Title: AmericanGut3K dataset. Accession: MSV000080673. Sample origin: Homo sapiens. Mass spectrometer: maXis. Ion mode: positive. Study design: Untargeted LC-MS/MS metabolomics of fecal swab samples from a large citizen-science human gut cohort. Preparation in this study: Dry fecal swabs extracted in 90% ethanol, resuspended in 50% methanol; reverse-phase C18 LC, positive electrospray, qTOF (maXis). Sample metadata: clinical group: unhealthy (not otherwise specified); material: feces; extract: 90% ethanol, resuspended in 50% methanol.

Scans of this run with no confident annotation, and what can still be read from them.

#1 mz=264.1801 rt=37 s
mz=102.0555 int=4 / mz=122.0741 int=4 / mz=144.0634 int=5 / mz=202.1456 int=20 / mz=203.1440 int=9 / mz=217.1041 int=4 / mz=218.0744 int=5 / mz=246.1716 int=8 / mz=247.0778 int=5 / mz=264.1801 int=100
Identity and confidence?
Small ions: 102.0555 C4H8NO2+.

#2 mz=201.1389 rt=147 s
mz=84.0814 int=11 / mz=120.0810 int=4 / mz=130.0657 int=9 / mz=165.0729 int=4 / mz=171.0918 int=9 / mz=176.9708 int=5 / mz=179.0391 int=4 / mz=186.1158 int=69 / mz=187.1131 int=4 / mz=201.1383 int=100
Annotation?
Best ion formula, uncertain: C13H17N2+. The call may need more than this one scan.

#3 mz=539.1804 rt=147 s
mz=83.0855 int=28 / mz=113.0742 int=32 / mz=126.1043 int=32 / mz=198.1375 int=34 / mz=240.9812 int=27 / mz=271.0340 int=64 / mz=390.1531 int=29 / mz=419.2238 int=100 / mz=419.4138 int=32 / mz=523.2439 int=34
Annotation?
Small ions: 83.0855 C6H11+.

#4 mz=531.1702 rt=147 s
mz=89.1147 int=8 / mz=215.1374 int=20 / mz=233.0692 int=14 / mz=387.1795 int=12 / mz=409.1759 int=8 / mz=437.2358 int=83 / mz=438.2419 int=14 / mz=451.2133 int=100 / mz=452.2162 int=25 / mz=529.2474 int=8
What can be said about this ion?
Mass differences fit SO3 to 451.2133.

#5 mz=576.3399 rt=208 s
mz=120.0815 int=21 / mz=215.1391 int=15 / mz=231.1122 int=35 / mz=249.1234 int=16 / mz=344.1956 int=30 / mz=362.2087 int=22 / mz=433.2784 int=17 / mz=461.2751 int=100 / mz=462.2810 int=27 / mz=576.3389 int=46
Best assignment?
Small ions: 120.0815 C8H10N+.

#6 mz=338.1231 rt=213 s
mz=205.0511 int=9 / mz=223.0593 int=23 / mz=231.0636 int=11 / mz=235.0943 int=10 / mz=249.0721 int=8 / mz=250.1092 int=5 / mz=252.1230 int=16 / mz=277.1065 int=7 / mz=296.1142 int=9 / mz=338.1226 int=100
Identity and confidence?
Mass differences fit C3H2O3 to 252.1230. Best ion formula, uncertain: C16H20NO7+.

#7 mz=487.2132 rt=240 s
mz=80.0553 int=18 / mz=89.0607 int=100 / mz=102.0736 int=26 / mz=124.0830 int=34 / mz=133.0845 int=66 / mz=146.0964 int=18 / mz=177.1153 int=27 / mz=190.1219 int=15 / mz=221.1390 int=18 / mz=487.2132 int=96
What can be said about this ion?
Small ions: 146.0964 C10H12N+.

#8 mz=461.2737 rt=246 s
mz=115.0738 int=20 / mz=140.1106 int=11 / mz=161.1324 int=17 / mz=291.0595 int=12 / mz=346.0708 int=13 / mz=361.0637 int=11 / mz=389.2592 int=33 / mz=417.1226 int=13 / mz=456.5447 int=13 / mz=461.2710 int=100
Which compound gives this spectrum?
Small ions: 161.1324 C12H17+.
